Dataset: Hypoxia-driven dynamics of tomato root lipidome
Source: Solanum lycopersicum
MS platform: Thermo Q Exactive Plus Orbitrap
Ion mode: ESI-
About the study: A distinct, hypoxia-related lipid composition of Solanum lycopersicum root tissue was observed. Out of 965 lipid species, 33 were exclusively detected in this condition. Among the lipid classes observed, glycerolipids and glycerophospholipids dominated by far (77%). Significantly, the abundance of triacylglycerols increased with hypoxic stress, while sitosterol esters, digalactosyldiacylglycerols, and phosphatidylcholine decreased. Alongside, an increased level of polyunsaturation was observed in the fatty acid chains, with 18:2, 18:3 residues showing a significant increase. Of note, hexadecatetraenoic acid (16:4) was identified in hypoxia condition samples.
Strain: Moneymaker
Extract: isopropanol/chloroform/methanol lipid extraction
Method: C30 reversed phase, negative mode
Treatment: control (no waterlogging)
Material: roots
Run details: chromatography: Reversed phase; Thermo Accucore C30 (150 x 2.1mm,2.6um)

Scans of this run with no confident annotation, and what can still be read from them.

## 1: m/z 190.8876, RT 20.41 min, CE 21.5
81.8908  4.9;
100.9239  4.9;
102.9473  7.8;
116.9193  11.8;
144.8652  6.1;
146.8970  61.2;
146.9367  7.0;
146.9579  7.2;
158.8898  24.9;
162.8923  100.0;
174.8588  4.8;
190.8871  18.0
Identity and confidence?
Reads as inorganic or metal-containing ion.

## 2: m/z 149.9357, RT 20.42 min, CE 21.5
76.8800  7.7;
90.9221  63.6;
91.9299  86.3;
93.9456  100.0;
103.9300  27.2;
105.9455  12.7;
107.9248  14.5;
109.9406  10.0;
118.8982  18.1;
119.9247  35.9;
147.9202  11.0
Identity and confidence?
Reads as inorganic or metal-containing ion.

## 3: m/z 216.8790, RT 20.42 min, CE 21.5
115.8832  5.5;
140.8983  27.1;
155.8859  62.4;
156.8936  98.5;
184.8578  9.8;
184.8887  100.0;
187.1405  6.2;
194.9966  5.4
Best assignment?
Reads as inorganic or metal-containing ion.

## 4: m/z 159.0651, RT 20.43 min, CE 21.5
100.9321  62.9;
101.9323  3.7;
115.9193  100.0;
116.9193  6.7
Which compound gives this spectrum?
Reads as inorganic or metal-containing ion. The spectrum may be mixed.

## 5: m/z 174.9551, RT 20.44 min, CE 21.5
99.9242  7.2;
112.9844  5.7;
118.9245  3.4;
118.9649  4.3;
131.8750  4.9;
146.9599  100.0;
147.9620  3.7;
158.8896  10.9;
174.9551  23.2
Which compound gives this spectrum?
Ion formula probably C4ClN2O4-.
Ranked candidates for C4HClN2O4 [M-H]-: 1-chloro-1,3-diazinane-2,4,5,6-tetrone, O=C1NC(=O)N(Cl)C(=O)C1=O (0.13); O=C1NC(=O)C(=O)N(Cl)C1=O (in silico) (0.03); other (0.84)
Peak assignments: 174.9551 = precursor; 146.9599 = C3ClN2O3- (loss of CO); 118.9649 = C2ClN2O2- (loss of C2O2)

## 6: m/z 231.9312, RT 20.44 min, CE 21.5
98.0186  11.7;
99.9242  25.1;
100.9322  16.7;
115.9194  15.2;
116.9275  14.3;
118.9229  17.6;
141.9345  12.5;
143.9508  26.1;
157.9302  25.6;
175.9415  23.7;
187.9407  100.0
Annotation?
Reads as inorganic or metal-containing ion.

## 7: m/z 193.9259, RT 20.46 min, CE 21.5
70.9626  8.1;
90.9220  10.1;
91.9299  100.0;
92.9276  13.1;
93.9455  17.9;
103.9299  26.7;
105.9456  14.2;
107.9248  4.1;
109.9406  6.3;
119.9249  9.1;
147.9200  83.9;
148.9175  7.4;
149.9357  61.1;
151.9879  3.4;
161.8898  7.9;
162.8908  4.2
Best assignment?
Reads as inorganic or metal-containing ion.

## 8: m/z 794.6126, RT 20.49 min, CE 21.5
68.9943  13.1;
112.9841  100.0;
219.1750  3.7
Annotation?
Ion formula probably C44H85NNaO9-. This ion alone may not settle the call.

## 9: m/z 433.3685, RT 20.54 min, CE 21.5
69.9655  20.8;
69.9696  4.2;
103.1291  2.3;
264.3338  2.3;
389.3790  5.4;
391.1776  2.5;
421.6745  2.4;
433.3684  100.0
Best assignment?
Ion formula probably C28H49O3-.

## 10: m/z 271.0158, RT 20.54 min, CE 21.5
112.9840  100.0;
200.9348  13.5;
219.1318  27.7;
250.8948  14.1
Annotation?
Reads as inorganic or metal-containing ion.

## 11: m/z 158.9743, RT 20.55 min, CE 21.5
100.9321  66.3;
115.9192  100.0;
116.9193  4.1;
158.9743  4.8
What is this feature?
Reads as inorganic or metal-containing ion.

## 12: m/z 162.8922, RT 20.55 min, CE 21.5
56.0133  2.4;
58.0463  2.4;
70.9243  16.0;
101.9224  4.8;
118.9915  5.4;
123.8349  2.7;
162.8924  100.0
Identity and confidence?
Reads as inorganic or metal-containing ion. This scan alone may not settle the call.

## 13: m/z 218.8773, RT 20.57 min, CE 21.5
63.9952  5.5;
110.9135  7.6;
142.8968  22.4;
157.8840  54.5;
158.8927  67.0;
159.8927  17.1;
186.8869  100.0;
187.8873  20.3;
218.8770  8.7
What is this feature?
Reads as inorganic or metal-containing ion.

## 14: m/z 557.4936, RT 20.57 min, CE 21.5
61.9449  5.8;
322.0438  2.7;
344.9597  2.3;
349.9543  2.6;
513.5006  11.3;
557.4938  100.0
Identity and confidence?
Composition C37H65O3-; not identified further. This scan alone may not settle the call.

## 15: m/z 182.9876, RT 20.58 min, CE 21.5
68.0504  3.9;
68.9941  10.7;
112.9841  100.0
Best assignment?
Reads as inorganic or metal-containing ion. This scan alone may not settle the call.

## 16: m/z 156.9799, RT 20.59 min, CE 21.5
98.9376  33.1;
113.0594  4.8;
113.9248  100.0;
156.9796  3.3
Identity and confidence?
Reads as inorganic or metal-containing ion.
